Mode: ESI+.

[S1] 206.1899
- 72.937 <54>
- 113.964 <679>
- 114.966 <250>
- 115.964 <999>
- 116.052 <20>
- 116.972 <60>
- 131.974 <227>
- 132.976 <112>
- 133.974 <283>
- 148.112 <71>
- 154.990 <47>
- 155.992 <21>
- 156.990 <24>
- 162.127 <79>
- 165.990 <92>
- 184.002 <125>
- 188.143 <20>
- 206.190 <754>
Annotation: No annotation. It comes off at 639 s.

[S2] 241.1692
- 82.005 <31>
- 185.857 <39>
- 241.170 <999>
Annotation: Tentative composition C16H21N2+. A better scan would help confirm this. It comes off at 639 s.

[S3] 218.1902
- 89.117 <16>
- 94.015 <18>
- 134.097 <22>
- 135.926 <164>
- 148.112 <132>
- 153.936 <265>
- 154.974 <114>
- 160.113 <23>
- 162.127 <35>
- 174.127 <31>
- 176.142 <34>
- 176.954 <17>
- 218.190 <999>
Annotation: Tentative composition C15H24N+. It comes off at 639 s.

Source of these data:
Acquired on: Q Exactive
Run type: blank
Method: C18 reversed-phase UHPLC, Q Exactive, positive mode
Project: SEED - Rat Cecum
